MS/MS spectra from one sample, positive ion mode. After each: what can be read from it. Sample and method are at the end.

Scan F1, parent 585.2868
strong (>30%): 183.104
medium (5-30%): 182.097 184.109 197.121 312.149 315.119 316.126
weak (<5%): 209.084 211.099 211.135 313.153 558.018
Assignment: Tentative formulas, best first: C24H45N2O14+ 0.15. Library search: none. Eluted at 297 s.

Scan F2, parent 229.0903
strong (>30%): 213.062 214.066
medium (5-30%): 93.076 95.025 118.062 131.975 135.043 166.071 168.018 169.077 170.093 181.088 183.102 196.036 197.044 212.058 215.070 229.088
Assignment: Losses from the precursor: CH4S to 181.088. No confident formula. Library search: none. Eluted at 383 s.

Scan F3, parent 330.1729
strong (>30%): 91.055 [C7H7+] 129.069 [C10H9+] 133.064 [C9H9O+] 143.085 [C11H11+] 147.117 [C11H15+] 149.061 [C9H9O2+] 157.102 [C12H13+] 171.116 183.103 189.128 [C13H17O+] 197.118 [C11H17O3+] 199.111 217.122 [C14H17O2+] 235.134 [C14H19O3+ loss of C2H9NOS]
medium (5-30%): 105.071 135.080 [C9H11O+] 175.114 200.116
Assignment: Best ion formula, uncertain: C16H28NO4S+. Confidence 0.52. Eluted at 233 s.

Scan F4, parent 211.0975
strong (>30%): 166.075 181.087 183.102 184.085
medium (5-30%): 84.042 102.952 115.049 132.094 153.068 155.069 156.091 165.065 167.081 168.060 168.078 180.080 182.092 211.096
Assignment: Losses from the precursor: CH2O to 181.087. No confident formula. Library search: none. Eluted at 345 s.

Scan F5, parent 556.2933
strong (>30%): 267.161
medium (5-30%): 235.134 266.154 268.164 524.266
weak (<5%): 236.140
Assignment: Tentative formulas, best first: C22H47NNaO13+ 0.20. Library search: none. Eluted at 325 s.

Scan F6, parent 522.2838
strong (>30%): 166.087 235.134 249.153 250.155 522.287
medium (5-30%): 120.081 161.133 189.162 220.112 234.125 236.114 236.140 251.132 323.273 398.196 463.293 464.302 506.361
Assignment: Fragments with one fitting formula: 166.087 C9H12NO2+, 161.133 C12H17+, 120.081 C8H10N+. No confident formula. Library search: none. Eluted at 420 s.

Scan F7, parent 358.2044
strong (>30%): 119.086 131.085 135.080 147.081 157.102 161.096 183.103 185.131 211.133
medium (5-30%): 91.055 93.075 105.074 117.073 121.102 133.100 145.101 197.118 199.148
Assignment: Fragments with one fitting formula: 145.101 C11H13+, 131.085 C10H11+, 121.102 C9H13+, 119.086 C9H11+, 91.055 C7H7+. No confident formula. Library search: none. Eluted at 261 s.

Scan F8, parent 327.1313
strong (>30%): 183.103 197.117 [C11H17O3+] 211.133 [C12H19O3+]
medium (5-30%): 106.071 119.085 [C9H11+] 146.061 [C9H8NO+] 164.063 195.106 196.111 [C12H15NNa+] 198.123 199.122 209.116 210.126 [C13H17NNa+] 212.100 212.135 228.142 235.094 [C11H16NaO4+ loss of C5H4N2] 254.126
Assignment: Best ion formula, uncertain: C16H20N2NaO4+. Confidence 0.76. Eluted at 239 s.

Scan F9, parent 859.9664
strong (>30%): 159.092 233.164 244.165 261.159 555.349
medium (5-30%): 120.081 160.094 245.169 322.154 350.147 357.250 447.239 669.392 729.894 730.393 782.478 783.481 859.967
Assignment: Fragments with one fitting formula: 159.092 C10H11N2+, 120.081 C8H10N+. No confident formula. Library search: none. Eluted at 240 s.

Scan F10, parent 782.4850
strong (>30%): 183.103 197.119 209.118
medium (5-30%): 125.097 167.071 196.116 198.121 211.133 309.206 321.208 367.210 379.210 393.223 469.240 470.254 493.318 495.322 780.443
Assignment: Fragments with one fitting formula: 167.071 C9H11O3+, 125.097 C8H13O+. No confident formula. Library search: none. Eluted at 387 s.

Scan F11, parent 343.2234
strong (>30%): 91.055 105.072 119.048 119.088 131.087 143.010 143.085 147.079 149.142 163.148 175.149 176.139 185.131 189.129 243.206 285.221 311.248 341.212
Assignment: Best ion formula, uncertain: C20H32NaO3+. Eluted at 405 s.

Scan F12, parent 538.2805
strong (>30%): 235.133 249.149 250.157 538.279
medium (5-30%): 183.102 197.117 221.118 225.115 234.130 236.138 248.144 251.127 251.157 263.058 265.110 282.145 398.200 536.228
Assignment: Tentative formulas, best first: C26H45NNaO7S+ 0.08. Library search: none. Eluted at 348 s.

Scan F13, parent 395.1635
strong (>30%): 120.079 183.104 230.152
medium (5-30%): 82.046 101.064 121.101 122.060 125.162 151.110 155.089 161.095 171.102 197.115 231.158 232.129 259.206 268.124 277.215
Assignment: Fragments with one fitting formula: 121.101 C9H13+. No confident formula. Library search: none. Eluted at 242 s.

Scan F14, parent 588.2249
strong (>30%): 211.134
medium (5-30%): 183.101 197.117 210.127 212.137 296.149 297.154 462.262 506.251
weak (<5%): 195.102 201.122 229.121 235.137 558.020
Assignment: No confident formula. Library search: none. Eluted at 253 s.

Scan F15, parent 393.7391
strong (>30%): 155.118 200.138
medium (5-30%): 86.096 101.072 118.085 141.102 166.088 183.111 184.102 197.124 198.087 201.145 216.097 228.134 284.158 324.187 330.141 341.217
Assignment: Fragments with one fitting formula: 101.072 C4H9N2O+, 86.096 C5H12N+. No confident formula. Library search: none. Eluted at 235 s.

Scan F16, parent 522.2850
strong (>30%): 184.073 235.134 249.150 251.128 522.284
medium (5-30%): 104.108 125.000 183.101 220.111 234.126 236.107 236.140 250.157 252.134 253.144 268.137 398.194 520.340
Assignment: Tentative formulas, best first: C26H45NNaO6S+ 0.09. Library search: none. Eluted at 378 s.

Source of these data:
Organism: Mus musculus
MS platform: impact
Method: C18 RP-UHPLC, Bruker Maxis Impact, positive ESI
Extract: methanol-water (1:1)
Material: caecum tissue
Health: healthy
Title: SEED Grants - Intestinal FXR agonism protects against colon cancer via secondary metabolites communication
Tags: SEED Grants, Mouse, GNPS, Metabolomics
